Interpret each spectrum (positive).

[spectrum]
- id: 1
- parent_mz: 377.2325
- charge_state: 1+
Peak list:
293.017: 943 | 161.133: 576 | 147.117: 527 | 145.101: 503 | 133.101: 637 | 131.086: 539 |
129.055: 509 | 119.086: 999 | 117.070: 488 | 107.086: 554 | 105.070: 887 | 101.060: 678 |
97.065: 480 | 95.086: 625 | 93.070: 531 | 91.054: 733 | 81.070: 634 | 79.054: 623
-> Ion C22H33O5+, likely [M+H]+ of C22H32O5; structure open. Confidence 0.82. Retention time: 10.4 min.
Peak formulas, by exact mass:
m/z 161.133 C12H17+
m/z 147.117 C11H15+
m/z 145.101 C11H13+
m/z 133.101 C10H13+
m/z 131.086 C10H11+
m/z 129.055 C6H9O3+
m/z 119.086 C9H11+
m/z 117.070 C9H9+
m/z 107.086 C8H11+
m/z 105.070 C8H9+
m/z 101.060 C5H9O2+
m/z 97.065 C6H9O+
m/z 95.086 C7H11+
m/z 93.070 C7H9+
m/z 91.054 C7H7+
m/z 81.070 C6H9+
m/z 79.054 C6H7+

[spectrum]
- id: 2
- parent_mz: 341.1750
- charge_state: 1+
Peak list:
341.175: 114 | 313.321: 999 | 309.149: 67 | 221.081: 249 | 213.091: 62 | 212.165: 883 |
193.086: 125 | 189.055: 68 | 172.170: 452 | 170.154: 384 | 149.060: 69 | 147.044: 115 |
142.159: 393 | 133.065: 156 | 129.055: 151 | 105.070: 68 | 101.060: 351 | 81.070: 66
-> Small ions: 172.170 C10H22NO+, 170.154 C10H20NO+, 142.159 C9H20N+, 129.055 C6H9O3+, 105.070 C8H9+, 101.060 C5H9O2+, 81.070 C6H9+. Retention time: 10.4 min.

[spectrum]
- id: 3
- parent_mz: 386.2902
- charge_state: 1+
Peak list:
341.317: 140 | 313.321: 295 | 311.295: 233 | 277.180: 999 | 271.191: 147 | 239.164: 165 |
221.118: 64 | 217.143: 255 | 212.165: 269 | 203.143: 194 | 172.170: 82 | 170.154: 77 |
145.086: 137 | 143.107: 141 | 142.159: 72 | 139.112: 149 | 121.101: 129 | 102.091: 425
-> The ion is C21H40NO5+. Confidence 0.91. Retention time: 10.5 min.
Peak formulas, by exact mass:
m/z 311.295 C20H39O2+ (loss of CHNO3)
m/z 271.191 C15H27O4+ (loss of C6H13NO)
m/z 239.164 C14H23O3+ (loss of C7H17NO2)
m/z 217.143 C11H21O4+ (loss of C10H19NO)
m/z 212.165 C12H22NO2+ (loss of C9H18O3)
m/z 203.143 C14H19O+ (loss of C7H21NO4)
m/z 172.170 C10H22NO+
m/z 170.154 C10H20NO+
m/z 145.086 C7H13O3+
m/z 143.107 C8H15O2+
m/z 139.112 C9H15O+
m/z 121.101 C9H13+

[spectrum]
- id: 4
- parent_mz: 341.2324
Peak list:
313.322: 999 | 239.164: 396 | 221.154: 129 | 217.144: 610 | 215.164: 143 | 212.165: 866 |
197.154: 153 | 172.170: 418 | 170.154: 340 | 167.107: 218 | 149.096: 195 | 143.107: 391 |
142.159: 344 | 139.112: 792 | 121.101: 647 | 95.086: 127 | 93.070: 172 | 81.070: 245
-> Ion formula probably C19H33O5+. A better scan would help confirm this. Confidence 0.80. Retention time: 10.5 min.
Peak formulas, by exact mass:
m/z 239.164 C14H23O3+ (loss of C5H10O2)
m/z 221.154 C14H21O2+ (loss of C5H12O3)
m/z 217.144 C11H21O4+ (loss of C8H12O)
m/z 215.164 C12H23O3+ (loss of C7H10O2)
m/z 197.154 C12H21O2+ (loss of C7H12O3)
m/z 167.107 C10H15O2+ (loss of C9H18O3)
m/z 149.096 C10H13O+ (loss of C9H20O4)
m/z 143.107 C8H15O2+ (loss of C11H18O3)
m/z 139.112 C9H15O+
m/z 121.101 C9H13+
m/z 95.086 C7H11+
m/z 93.070 C7H9+
m/z 81.070 C6H9+

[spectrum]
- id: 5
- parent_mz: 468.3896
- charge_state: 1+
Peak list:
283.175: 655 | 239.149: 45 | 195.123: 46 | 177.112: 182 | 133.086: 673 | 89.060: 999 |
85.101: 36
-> Ion C24H54NO7+, likely [M+NH4]+ of C24H50O7; structure open. Class: Organooxygen compounds. Confidence 0.84. Retention time: 10.5 min.
Peak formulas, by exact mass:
m/z 283.175 C12H27O7+ (loss of C12H27N)
m/z 239.149 C10H23O6+
m/z 195.123 C8H19O5+
Chance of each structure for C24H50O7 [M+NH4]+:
Hexaethylene glycol monododecyl ether, CCCCCCCCCCCCOCCOCCOCCOCCOCCOCCO 0.29
CCCCCCCCCCC(C)OCCOCCOCCOCCOCCOCCO (in silico) 0.05
not listed 0.66

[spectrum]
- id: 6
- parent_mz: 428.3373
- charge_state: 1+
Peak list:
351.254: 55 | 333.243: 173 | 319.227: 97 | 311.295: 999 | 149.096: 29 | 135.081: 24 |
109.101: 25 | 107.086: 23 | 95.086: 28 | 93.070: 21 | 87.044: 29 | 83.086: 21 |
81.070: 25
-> Ion formula probably C24H46NO5+. Confidence 0.67. Retention time: 10.5 min.
Peak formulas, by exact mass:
m/z 351.254 C21H35O4+ (loss of C3H11NO)
m/z 333.243 C21H33O3+ (loss of C3H13NO2)
m/z 311.295 C20H39O2+ (loss of C4H7NO3)

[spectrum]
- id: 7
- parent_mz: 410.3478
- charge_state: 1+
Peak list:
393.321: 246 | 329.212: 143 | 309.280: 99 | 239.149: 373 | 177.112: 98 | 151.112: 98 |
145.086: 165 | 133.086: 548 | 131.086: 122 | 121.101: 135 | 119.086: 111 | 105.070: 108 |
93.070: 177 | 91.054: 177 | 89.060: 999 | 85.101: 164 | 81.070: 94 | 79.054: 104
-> Ion C21H48NO6+, likely [M+NH4]+ of C21H44O6; structure open. Class: Organooxygen compounds. Confidence 0.74. Retention time: 10.5 min.
Peak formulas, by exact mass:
m/z 393.321 C21H45O6+ (loss of NH3)
m/z 309.280 C20H37O2+ (loss of CH11NO4)
m/z 239.149 C10H23O6+ (loss of C11H25N)
m/z 151.112 C10H15O+
m/z 145.086 C7H13O3+
m/z 131.086 C10H11+
m/z 121.101 C9H13+
m/z 119.086 C9H11+
m/z 105.070 C8H9+
m/z 93.070 C7H9+
m/z 91.054 C7H7+
m/z 85.101 C6H13+
m/z 81.070 C6H9+
m/z 79.054 C6H7+
Chance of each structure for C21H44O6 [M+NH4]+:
2-[2-[2-[2-(2-undecoxyethoxy)ethoxy]ethoxy]ethoxy]ethanol, CCCCCCCCCCCOCCOCCOCCOCCOCCO 0.38
not listed 0.62

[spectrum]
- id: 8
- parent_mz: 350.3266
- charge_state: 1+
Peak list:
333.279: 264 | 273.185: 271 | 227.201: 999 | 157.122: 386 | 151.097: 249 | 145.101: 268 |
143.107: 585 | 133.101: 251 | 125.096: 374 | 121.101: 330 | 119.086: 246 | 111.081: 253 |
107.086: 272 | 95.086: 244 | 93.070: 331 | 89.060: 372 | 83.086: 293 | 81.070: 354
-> Ion C19H44NO4+, likely [M+NH4]+ of C19H40O4; structure open. Confidence 0.76. Retention time: 10.6 min.
Peak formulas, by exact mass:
m/z 157.122 C9H17O2+ (loss of C10H27NO2)
m/z 151.097 C6H15O4+ (loss of C13H29N)
m/z 143.107 C8H15O2+
m/z 133.101 C10H13+
m/z 125.096 C8H13O+
m/z 121.101 C9H13+
m/z 119.086 C9H11+
m/z 111.081 C7H11O+
m/z 107.086 C8H11+
m/z 95.086 C7H11+
m/z 93.070 C7H9+
m/z 83.086 C6H11+
m/z 81.070 C6H9+

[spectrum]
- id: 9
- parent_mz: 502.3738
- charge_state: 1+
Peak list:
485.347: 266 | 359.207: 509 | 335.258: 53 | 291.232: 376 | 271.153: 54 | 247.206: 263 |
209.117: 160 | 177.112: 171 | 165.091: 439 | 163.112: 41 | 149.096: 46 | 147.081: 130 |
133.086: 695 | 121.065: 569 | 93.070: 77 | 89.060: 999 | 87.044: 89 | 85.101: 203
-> [M+NH4]+ of C27H48O7; a weak lead is CCCCCCCCCc1ccc(OCCOCCOCCOCCOCCOCCO)cc1 or something close to it. Class: Benzene and substituted derivatives. Confidence 0.51. Retention time: 10.6 min.
Peak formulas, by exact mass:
m/z 485.347 C27H49O7+ (loss of NH3)
m/z 359.207 C18H31O7+ (loss of C9H21N)
m/z 271.153 C14H23O5+
m/z 247.206 C17H27O+
m/z 209.117 C12H17O3+
m/z 165.091 C10H13O2+
m/z 163.112 C11H15O+
m/z 149.096 C10H13O+
m/z 147.081 C10H11O+
m/z 121.065 C8H9O+
m/z 93.070 C7H9+
m/z 87.044 C4H7O2+
m/z 85.101 C6H13+
Chance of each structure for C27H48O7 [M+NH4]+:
CCCCCCC(C)(C)c1ccc(OCCOCCOCCOCCOCCOCCO)cc1 0.21
CCCCCCCCCc1ccc(OCCOCCOCCOCCOCCOCCO)cc1 0.14
not listed 0.65

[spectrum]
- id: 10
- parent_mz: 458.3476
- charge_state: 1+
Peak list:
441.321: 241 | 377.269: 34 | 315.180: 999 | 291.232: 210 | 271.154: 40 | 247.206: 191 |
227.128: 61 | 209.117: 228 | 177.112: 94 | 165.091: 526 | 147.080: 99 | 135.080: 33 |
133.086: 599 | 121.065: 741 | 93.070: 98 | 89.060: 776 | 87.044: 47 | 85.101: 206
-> [M+NH4]+ of C25H44O6; a weak lead is CCCCCCCCCc1ccc(OCCOCCOCCOCCOCCO)cc1 or something close to it. Class: Benzene and substituted derivatives. Confidence 0.51. Retention time: 10.6 min.
Peak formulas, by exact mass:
m/z 441.321 C25H45O6+ (loss of NH3)
m/z 315.180 C16H27O6+ (loss of C9H21N)
m/z 271.154 C14H23O5+ (loss of C11H25NO)
m/z 247.206 C17H27O+
m/z 227.128 C12H19O4+
m/z 209.117 C12H17O3+
m/z 165.091 C10H13O2+
m/z 147.080 C10H11O+
m/z 121.065 C8H9O+
m/z 93.070 C7H9+
m/z 87.044 C4H7O2+
m/z 85.101 C6H13+
Chance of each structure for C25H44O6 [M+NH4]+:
CCCCCCC(C)(C)c1ccc(OCCOCCOCCOCCOCCO)cc1 0.28
CCCCCCCCCc1ccc(OCCOCCOCCOCCOCCO)cc1 0.14
not listed 0.58

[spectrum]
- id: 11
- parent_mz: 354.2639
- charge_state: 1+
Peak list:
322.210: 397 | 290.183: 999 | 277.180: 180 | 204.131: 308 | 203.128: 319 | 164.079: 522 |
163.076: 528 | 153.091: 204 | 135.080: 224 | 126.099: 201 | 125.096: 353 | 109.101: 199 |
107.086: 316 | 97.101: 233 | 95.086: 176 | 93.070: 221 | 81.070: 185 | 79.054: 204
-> The ion is C20H36NO4+. Confidence 0.97. Retention time: 10.6 min.
Peak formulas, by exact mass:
m/z 277.180 C17H25O3+ (loss of C3H11NO)
m/z 203.128 C10H19O4+ (loss of C10H17N)
m/z 163.076 C10H11O2+ (loss of C10H25NO2)
m/z 153.091 C9H13O2+
m/z 135.080 C9H11O+
m/z 125.096 C8H13O+
m/z 109.101 C8H13+
m/z 107.086 C8H11+
m/z 97.101 C7H13+
m/z 95.086 C7H11+
m/z 93.070 C7H9+
m/z 81.070 C6H9+
m/z 79.054 C6H7+

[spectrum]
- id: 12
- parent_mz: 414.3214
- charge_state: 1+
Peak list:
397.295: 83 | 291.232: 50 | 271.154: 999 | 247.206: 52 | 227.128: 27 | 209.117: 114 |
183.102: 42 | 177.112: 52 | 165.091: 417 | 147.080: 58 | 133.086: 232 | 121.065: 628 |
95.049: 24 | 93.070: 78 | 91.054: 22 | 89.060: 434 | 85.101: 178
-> Ion C23H44NO5+, likely [M+NH4]+ of C23H40O5; structure open. Confidence 1.00. Retention time: 10.6 min.
Peak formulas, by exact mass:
m/z 397.295 C23H41O5+ (loss of NH3)
m/z 271.154 C14H23O5+ (loss of C9H21N)
m/z 209.117 C12H17O3+
m/z 183.102 C10H15O3+
m/z 165.091 C10H13O2+
m/z 147.080 C10H11O+
m/z 121.065 C8H9O+
m/z 93.070 C7H9+
m/z 85.101 C6H13+
Chance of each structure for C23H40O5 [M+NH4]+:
CCCCCCC(C)(C)c1ccc(OCCOCCOCCOCCO)cc1 0.30
not listed 0.70

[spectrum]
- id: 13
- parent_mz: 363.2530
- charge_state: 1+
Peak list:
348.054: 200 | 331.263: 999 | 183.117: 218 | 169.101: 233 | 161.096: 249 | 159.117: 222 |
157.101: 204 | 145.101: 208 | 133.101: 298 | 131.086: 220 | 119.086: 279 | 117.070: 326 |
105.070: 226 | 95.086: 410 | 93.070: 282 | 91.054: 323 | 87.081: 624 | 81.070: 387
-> The ion is C22H35O4+. Confidence 1.00. Retention time: 10.6 min.
Peak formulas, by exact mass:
m/z 183.117 C14H15+ (loss of C8H20O4)
m/z 169.101 C13H13+ (loss of C9H22O4)
m/z 161.096 C11H13O+
m/z 159.117 C12H15+
m/z 157.101 C12H13+
m/z 145.101 C11H13+
m/z 133.101 C10H13+
m/z 131.086 C10H11+
m/z 119.086 C9H11+
m/z 117.070 C9H9+
m/z 105.070 C8H9+
m/z 95.086 C7H11+
m/z 93.070 C7H9+
m/z 91.054 C7H7+
m/z 87.081 C5H11O+
m/z 81.070 C6H9+

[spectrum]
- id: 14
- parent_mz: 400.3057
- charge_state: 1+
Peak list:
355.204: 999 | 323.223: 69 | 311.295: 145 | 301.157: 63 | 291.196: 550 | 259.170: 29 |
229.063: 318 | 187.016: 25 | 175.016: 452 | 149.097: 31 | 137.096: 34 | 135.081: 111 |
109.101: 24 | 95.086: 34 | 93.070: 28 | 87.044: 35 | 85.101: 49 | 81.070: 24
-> The ion is C22H42NO5+. A better scan would help confirm this. Much of the strong signal is not assigned to this ion. Retention time: 10.6 min.

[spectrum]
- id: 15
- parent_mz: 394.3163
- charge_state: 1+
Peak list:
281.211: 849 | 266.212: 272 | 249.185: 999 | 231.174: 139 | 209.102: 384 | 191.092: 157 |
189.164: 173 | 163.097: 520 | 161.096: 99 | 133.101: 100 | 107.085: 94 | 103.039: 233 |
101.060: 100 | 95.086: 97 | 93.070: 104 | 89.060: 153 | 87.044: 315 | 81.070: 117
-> Ion C20H44NO6+, likely [M+NH4]+ of C20H40O6; structure open. A better scan would help confirm this. Confidence 0.91. Retention time: 10.6 min.
Peak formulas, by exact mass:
m/z 281.211 C17H29O3+ (loss of C3H15NO3)
m/z 209.102 C8H17O6+ (loss of C12H27N)
m/z 191.092 C8H15O5+
m/z 189.164 C14H21+
m/z 163.097 C7H15O4+
m/z 161.096 C11H13O+
m/z 133.101 C10H13+
m/z 107.085 C8H11+
m/z 103.039 C4H7O3+
m/z 101.060 C5H9O2+
m/z 95.086 C7H11+
m/z 93.070 C7H9+
m/z 89.060 C4H9O2+
m/z 87.044 C4H7O2+
m/z 81.070 C6H9+

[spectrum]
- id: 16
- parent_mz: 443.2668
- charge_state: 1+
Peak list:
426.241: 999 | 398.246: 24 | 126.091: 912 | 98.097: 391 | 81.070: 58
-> Tentative formulas, best first: C27H36N2NaO2+ 0.53. The first would be C27H36N2O2 as [M+Na]+. Under C27H36N2NaO2+: assigned ions: 426.241 C27H33NNaO2+, 126.091 C7H12NO+, 98.097 C6H12N+, 81.070 C6H9+. Precursor loses NH3 to 426.241. Retention time: 10.6 min.

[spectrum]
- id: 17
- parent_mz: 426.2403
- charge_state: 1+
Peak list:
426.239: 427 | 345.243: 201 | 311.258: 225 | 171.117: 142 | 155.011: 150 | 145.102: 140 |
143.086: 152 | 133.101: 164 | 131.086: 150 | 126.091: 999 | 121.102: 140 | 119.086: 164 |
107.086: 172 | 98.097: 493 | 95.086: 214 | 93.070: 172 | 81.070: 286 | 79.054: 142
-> Tentative formulas, best first: C22H37NO5P+ 0.80. Under C22H37NO5P+: main product ions: 171.117 C13H15+, 155.011 C3H8O5P+, 145.102 C11H13+, 143.086 C11H11+, 133.101 C10H13+, 131.086 C10H11+, 126.091 C7H12NO+, 121.102 C9H13+, 119.086 C9H11+, 107.086 C8H11+, 98.097 C6H12N+, 95.086 C7H11+, 93.070 C7H9+, 81.070 C6H9+, 79.054 C6H7+. Retention time: 10.7 min.

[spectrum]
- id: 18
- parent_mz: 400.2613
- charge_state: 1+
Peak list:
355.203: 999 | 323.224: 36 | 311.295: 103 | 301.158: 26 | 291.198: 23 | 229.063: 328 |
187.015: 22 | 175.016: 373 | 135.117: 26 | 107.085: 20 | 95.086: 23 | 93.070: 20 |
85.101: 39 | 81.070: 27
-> Tentative formulas, best first: C21H39NO4P+ 0.77. Under C21H39NO4P+: peaks explained: 355.203 C19H32O4P+, 229.063 C10H14O4P+, 175.016 C6H8O4P+. Precursor loses C2H7N to 355.203. Retention time: 10.7 min.

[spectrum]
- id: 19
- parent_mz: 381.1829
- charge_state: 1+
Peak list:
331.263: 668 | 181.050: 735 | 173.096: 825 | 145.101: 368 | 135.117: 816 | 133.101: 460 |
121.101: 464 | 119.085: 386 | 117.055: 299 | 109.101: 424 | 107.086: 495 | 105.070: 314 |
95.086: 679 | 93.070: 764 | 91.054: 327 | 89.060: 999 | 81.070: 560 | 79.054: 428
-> Small ions: 145.101 C11H13+, 135.117 C10H15+, 133.101 C10H13+, 121.101 C9H13+, 119.085 C9H11+, 117.055 C5H9O3+, 109.101 C8H13+, 107.086 C8H11+, 105.070 C8H9+, 95.086 C7H11+, 93.070 C7H9+, 91.054 C7H7+, 89.060 C4H9O2+, 81.070 C6H9+, 79.054 C6H7+. Often a marker: 91.054 (benzyl or tropylium), 89.060 (polyethylene glycol unit); isomers are possible. Retention time: 10.7 min.

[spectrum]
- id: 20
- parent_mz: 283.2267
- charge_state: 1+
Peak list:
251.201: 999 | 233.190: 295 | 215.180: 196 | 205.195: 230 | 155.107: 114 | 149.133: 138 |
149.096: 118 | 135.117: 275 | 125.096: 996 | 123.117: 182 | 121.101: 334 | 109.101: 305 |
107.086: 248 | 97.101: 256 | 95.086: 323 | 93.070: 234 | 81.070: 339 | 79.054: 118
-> Tentatively the lipid FA 16:2;O methyl ester (C17H30O3, [M+H]+). Confidence 0.83. Retention time: 10.7 min.
Peak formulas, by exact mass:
m/z 251.201 C16H27O2+ (loss of CH4O)
m/z 233.190 C16H25O+ (loss of CH6O2)
m/z 215.180 C16H23+ (loss of CH8O3)
m/z 205.195 C15H25+ (loss of C2H6O3)
m/z 155.107 C9H15O2+ (loss of C8H16O)
m/z 149.133 C11H17+ (loss of C6H14O3)
m/z 149.096 C10H13O+ (loss of C7H18O2)
m/z 135.117 C10H15+ (loss of C7H16O3)
m/z 125.096 C8H13O+ (loss of C9H18O2)
m/z 123.117 C9H15+ (loss of C8H16O3)
m/z 121.101 C9H13+ (loss of C8H18O3)
m/z 109.101 C8H13+ (loss of C9H18O3)
m/z 107.086 C8H11+ (loss of C9H20O3)
m/z 97.101 C7H13+ (loss of C10H18O3)
m/z 95.086 C7H11+ (loss of C10H20O3)
m/z 93.070 C7H9+ (loss of C10H22O3)
m/z 81.070 C6H9+
m/z 79.054 C6H7+

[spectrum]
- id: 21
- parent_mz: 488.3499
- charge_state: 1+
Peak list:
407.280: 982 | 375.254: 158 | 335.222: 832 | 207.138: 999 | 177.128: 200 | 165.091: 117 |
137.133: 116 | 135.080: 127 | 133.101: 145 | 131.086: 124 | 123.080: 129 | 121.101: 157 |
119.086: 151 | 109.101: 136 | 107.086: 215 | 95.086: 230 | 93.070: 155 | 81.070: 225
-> Tentative formulas, best first: C26H51NO5P+ 0.30. Small ions: 165.091 C10H13O2+, 137.133 C10H17+, 135.080 C9H11O+, 133.101 C10H13+, 131.086 C10H11+, 123.080 C8H11O+, 121.101 C9H13+, 119.086 C9H11+, 109.101 C8H13+, 107.086 C8H11+, 95.086 C7H11+, 93.070 C7H9+, 81.070 C6H9+. Retention time: 10.7 min.

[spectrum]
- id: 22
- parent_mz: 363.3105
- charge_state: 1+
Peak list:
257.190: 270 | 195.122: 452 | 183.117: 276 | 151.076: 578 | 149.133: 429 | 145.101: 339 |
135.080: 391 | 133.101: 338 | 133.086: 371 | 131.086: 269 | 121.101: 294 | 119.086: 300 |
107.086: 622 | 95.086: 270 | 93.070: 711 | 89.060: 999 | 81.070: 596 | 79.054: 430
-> [M+H]+ of C20H42O5; a weak lead is 3,6,9,12-Tetraoxatetracosan-1-ol, CCCCCCCCCCCCOCCOCCOCCOCCO or something close to it. Confidence 0.55. Retention time: 10.7 min.
Peak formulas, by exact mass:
m/z 195.122 C8H19O5+ (loss of C12H24)
m/z 149.133 C11H17+
m/z 145.101 C11H13+
m/z 135.080 C9H11O+
m/z 133.101 C10H13+
m/z 131.086 C10H11+
m/z 121.101 C9H13+
m/z 119.086 C9H11+
m/z 107.086 C8H11+
m/z 95.086 C7H11+
m/z 93.070 C7H9+
m/z 81.070 C6H9+
m/z 79.054 C6H7+

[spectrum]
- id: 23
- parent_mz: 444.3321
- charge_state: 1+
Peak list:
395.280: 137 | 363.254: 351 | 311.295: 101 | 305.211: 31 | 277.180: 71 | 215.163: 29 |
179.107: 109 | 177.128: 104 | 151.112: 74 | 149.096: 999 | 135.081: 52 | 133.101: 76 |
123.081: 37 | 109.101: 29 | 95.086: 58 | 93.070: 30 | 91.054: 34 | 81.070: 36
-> Ion C24H46NO6+, likely [M+NH4]+ of C24H42O6; structure open. Confidence 0.84. Retention time: 10.8 min.
Peak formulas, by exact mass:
m/z 395.280 C23H39O5+ (loss of CH7NO)
m/z 363.254 C22H35O4+ (loss of C2H11NO2)
m/z 311.295 C20H39O2+ (loss of C4H7NO4)
m/z 179.107 C11H15O2+
m/z 177.128 C12H17O+
m/z 151.112 C10H15O+
m/z 149.096 C10H13O+
m/z 135.081 C9H11O+
m/z 133.101 C10H13+
m/z 95.086 C7H11+

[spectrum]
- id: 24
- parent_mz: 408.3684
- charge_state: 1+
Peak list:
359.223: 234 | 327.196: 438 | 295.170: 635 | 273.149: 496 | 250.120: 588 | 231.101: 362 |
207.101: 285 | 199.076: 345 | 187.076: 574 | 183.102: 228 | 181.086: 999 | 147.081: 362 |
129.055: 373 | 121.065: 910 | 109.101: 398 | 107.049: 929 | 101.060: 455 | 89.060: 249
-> Ion formula probably C22H50NO5+. Retention time: 10.8 min.

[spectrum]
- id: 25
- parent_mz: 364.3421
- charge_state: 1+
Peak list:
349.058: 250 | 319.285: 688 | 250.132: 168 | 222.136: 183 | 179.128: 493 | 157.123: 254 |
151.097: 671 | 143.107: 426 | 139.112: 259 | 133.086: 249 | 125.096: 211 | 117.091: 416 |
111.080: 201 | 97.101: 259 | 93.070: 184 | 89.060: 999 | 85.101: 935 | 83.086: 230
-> Ion C20H46NO4+, likely [M+NH4]+ of C20H42O4; structure open. Confidence 0.73. Retention time: 10.8 min.
Peak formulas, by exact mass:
m/z 319.285 C18H39O4+ (loss of C2H7N)
m/z 179.128 C8H19O4+ (loss of C12H27N)
m/z 157.123 C9H17O2+
m/z 151.097 C6H15O4+
m/z 143.107 C8H15O2+
m/z 139.112 C9H15O+
m/z 125.096 C8H13O+
m/z 117.091 C6H13O2+
m/z 111.080 C7H11O+
m/z 97.101 C7H13+
m/z 93.070 C7H9+
m/z 85.101 C6H13+
m/z 83.086 C6H11+
Chance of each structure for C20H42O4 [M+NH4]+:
2-[2-(2-tetradecoxyethoxy)ethoxy]ethanol, CCCCCCCCCCCCCCOCCOCCOCCO 0.06
1-[2-[2-(2-ethoxyethoxy)ethoxy]ethoxy]dodecane, CCCCCCCCCCCCOCCOCCOCCOCC 0.04
not listed 0.90

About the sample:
Source given for the study: Ocean Environmental Samples
Instrument: Q Exactive
This injection: method: Q Exactive
Project: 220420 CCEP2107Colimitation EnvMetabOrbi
